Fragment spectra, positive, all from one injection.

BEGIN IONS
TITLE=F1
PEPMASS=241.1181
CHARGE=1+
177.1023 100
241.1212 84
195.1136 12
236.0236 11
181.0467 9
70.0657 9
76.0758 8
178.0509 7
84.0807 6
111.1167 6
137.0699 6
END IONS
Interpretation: Tentative formulas, best first: C11H17N2O4+ (58% of fragment height). Top candidate: [M+H]+ of C11H16N2O4. Under C11H17N2O4+: peaks explained: 195.1136 C10H15N2O2+, 177.1023 C10H13N2O+, 137.0699 C7H9N2O+, 111.1167 C8H15+, 84.0807 C5H10N+, 76.0758 C3H10NO+, 70.0657 C4H8N+. Losses from the precursor: CH2O2 to 195.1136, CH2O2 + H2O to 177.1023. Retention time: 1.6 min.

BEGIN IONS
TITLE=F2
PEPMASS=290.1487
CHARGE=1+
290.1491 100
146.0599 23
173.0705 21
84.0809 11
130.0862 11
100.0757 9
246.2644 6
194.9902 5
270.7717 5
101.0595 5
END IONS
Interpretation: Tentative formulas, best first: C15H20N3O3+ (75% of fragment height). Fragments with one fitting formula: 130.0862 C6H12NO2+, 101.0595 C5H9O2+, 100.0757 C5H10NO+, 84.0809 C5H10N+. Commonly read as 84.0809 (lysine or pipecolate immonium), though other structures fit. Retention time: 1.6 min.

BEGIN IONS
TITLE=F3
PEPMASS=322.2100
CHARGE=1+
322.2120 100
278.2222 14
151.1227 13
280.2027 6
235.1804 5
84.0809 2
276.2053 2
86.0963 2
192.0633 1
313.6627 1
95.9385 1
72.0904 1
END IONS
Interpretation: Best ion formula, uncertain: C17H28N3O3+. Retention time: 1.6 min.
Chance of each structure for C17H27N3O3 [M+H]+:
  CC(=O)NC(CCCCNCCCCc1cccnc1)C(=O)O (in silico): 16%
  other: 84%
Peaks:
  322.2120 = C17H28N3O3+ precursor
  280.2027 = C15H26N3O2+ (loss of C2H2O)
  278.2222 = C16H28N3O+ (loss of CO2)
  235.1804 = C14H23N2O+ (loss of C3H5NO2)
  151.1227 = C9H15N2+
  86.0963 = C5H12N+
  84.0809 = C5H10N+

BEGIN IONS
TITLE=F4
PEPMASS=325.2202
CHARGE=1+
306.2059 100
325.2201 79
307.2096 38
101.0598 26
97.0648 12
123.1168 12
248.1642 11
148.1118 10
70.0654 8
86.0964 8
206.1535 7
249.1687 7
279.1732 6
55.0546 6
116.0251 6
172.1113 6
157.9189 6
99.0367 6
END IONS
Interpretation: Composition C18H30NO4+; not identified further. The selected precursor is its M+1 isotope peak. Retention time: 1.7 min.

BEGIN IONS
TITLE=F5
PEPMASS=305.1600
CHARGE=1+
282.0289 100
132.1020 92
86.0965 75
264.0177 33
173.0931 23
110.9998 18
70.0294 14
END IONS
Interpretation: Fragments with one fitting formula: 132.1020 C6H14NO2+, 86.0965 C5H12N+, 70.0294 C3H4NO+. Commonly read as 86.0965 (leucine or isoleucine immonium), though other structures fit. Retention time: 1.7 min.

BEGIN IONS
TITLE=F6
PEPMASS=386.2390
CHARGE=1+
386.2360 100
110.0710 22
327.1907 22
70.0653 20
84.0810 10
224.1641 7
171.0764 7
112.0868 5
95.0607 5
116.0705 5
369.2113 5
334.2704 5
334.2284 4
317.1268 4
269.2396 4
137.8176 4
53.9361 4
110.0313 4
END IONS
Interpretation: Tentative formulas, best first: C17H32N5O5+ (64% of fragment height). Top candidate: [M+H]+ of C17H31N5O5. Under C17H32N5O5+: main product ions: 327.1907 C16H27N2O5+, 224.1641 C13H22NO2+, 171.0764 C7H11N2O3+, 116.0705 C5H10NO2+, 112.0868 C5H10N3+, 110.0710 C5H8N3+, 95.0607 C5H7N2+, 84.0810 C5H10N+, 70.0653 C4H8N+. Retention time: 1.9 min.

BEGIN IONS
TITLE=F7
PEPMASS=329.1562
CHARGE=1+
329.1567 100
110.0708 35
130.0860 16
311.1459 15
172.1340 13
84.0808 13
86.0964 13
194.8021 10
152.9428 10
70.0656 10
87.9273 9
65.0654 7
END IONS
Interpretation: Tentative formulas, best first: C12H21N6O5+ (61% of fragment height). Top candidate: [M+H]+ of C12H20N6O5. Under C12H21N6O5+: main product ions: 311.1459 C12H19N6O4+, 172.1340 C9H18NO2+, 130.0860 C6H12NO2+, 110.0708 C5H8N3+, 86.0964 C5H12N+, 84.0808 C5H10N+, 70.0656 C4H8N+. Losses from the precursor: H2O to 311.1459. Retention time: 1.9 min.

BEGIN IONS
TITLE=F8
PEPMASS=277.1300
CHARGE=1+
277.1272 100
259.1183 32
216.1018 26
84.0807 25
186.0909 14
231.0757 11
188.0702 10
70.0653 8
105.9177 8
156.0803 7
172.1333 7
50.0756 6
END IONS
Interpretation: Tentative formulas, best first: C13H17N4O3+ (80% of fragment height). Top candidate: [M+H]+ of C13H16N4O3. Under C13H17N4O3+: main product ions: 259.1183 C13H15N4O2+, 231.0757 C12H11N2O3+, 188.0702 C11H10NO2+, 186.0909 C12H12NO+, 156.0803 C11H10N+, 84.0807 C5H10N+, 70.0653 C4H8N+. Retention time: 2.0 min.

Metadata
Organism or sample type: Mus musculus
MS platform: Q Exactive
This injection: latitude and longitude as deposited: 42.06 N, 87.67 W; strain: C57BL/6N; sleep: sleep deprivation; time: surgery; extract: methanol-water (1:1); material: stool; method: C18 reverse phase, positive mode, Q Exactive; treatment: MV
Dataset: ONR Primary - Stool
MassIVE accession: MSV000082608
